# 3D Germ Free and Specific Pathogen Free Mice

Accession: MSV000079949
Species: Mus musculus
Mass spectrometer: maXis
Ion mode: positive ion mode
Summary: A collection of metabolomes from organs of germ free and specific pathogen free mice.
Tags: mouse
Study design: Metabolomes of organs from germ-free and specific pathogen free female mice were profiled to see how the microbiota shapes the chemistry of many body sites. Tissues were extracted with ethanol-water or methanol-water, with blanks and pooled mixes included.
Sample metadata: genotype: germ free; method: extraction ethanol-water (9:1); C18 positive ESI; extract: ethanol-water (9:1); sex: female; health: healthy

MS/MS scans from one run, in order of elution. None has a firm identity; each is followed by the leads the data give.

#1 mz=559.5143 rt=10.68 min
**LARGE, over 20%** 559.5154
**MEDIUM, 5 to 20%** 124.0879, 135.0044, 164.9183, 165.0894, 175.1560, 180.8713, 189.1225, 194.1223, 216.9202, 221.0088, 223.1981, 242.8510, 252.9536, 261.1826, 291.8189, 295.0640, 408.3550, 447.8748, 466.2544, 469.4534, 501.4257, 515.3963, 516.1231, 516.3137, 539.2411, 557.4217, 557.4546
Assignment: Ion formula probably C34H68N2NaO2+. This ion alone may not settle the call.

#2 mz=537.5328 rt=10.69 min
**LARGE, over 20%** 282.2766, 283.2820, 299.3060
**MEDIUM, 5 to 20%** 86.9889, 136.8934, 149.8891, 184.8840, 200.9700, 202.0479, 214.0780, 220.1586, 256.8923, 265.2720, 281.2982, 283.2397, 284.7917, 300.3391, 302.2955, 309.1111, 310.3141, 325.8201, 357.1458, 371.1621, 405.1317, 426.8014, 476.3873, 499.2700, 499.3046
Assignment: Ion formula probably C34H69N2O2+. A better scan would help confirm this. Much of the strong signal is not assigned to this ion.

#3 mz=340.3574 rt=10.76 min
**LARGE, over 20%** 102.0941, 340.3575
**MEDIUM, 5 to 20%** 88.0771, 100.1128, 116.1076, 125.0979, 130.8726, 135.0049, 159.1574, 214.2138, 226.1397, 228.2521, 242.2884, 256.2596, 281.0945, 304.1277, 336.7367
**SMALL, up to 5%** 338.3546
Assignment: Ion formula probably C22H46NO+. The call may need more than this one scan.

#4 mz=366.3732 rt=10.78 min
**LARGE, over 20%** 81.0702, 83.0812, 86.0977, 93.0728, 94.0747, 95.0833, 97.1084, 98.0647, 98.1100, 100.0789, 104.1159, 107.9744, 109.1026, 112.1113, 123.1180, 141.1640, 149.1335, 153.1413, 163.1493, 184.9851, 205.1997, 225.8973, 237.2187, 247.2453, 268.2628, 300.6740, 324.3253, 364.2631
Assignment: Ion formula probably C24H48NO+. A better scan would help confirm this. Much of the strong signal is not assigned to this ion.

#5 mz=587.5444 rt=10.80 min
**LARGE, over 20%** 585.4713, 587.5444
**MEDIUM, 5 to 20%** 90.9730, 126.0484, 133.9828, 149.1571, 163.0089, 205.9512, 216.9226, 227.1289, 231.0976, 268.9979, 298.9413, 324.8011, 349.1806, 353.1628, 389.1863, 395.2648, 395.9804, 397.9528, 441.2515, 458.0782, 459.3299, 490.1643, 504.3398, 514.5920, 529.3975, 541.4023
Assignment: Ion formula probably C36H72N2NaO2+. This ion alone may not settle the call.

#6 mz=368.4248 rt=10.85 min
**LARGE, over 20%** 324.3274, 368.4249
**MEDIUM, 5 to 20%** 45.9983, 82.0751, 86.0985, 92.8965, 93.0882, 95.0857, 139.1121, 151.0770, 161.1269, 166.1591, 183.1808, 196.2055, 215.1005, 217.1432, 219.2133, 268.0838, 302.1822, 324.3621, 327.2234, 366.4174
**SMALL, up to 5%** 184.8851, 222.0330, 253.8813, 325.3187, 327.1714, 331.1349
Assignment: Ion formula probably C25H54N+.

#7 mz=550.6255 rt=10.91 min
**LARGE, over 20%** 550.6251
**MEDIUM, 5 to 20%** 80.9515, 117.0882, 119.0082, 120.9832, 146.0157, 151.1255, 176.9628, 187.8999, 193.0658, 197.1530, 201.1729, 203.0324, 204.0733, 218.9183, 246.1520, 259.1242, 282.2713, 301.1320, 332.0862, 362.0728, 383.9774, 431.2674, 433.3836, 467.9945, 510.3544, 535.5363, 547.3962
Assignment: Ion formula probably C38H80N+. A better scan would help confirm this. Much of the strong signal is not assigned to this ion.

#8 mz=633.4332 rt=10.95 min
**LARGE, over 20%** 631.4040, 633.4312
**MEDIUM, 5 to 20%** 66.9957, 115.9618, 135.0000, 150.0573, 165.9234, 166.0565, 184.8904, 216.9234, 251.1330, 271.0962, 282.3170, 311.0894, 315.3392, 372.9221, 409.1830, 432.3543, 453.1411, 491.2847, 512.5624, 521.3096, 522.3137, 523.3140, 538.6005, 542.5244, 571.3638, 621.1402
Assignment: Ion formula probably C35H62NaO8+. A better scan would help confirm this.

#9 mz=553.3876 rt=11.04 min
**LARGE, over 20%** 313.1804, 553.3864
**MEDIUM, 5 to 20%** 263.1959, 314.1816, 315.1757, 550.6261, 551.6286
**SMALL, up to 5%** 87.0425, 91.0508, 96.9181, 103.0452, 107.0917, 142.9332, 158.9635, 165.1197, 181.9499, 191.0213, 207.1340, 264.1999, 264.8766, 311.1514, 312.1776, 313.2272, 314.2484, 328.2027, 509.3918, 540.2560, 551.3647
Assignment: [M+Na]+ of C33H54O5; a weak lead is vitamin e succinate, Cc1c(C)c2c(c(C)c1OC(=O)CCC(=O)O)CCC(C)(CCCC(C)CCCC(C)CCCC(C)C)O2 or something close to it. A better scan would help confirm this. Confidence 0.56.
Ranked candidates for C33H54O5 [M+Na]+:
vitamin e succinate, Cc1c(C)c2c(c(C)c1OC(=O)CCC(=O)O)CCC(C)(CCCC(C)CCCC(C)CCCC(C)C)O2 0.56
CC(=O)Oc1c(C)c(C)c2c(c1C)CC(OC(C)=O)C(C)(CCCC(C)CCCC(C)CCCC(C)C)O2 0.03
other 0.41
Assigned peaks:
313.1804 = C20H25O3+
553.3864 = C33H54NaO5+ (precursor)

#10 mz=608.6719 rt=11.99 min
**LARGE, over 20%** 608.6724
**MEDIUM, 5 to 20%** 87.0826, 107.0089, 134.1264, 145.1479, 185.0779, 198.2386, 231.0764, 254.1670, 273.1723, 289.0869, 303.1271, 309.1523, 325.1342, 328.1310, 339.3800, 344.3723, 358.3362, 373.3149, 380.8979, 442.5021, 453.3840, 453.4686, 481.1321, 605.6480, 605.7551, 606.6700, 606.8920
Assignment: Ion formula probably C41H86NO+. A better scan would help confirm this.

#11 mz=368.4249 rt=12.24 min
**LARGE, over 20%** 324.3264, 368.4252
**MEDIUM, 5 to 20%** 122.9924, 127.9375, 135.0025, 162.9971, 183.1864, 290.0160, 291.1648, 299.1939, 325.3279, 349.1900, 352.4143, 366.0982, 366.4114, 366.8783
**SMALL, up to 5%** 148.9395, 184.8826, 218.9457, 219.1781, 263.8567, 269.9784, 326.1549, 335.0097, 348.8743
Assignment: Ion formula probably C25H54N+. A better scan would help confirm this.

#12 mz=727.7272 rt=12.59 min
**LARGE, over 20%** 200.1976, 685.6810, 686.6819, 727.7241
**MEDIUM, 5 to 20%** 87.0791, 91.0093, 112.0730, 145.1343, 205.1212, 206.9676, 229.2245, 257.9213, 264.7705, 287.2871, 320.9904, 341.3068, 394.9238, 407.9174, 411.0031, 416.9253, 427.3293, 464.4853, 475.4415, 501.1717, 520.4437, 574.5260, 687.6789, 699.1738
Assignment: Neutral losses: C3H6 to 685.6810. By mass alone: 145.1343 C7H17N2O+.

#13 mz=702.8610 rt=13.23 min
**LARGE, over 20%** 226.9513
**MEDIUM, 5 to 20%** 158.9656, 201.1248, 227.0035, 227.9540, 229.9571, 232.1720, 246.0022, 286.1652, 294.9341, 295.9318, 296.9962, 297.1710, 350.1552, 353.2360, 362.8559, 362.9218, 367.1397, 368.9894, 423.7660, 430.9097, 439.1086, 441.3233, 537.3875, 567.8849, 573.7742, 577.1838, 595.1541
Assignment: Probably not a sample metabolite as such: salt cluster ion, C7H14O21P2Na9+. A better scan would help confirm this. Confidence 0.77.

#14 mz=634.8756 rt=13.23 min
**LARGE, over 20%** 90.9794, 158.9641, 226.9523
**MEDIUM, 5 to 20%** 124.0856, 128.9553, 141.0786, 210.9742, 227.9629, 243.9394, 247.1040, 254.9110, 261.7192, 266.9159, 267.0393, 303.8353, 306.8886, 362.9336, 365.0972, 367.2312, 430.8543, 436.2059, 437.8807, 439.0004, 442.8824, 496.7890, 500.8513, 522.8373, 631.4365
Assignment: Likely inorganic or metal-containing ion. Confidence 0.65.

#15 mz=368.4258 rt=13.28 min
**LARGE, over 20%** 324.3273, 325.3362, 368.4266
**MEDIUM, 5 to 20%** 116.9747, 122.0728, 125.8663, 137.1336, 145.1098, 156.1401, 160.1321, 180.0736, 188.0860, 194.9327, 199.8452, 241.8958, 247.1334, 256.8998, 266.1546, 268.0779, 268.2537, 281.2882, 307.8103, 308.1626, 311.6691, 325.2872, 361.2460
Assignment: Ion formula probably C25H54N+. A better scan would help confirm this. Much of the strong signal is not assigned to this ion.
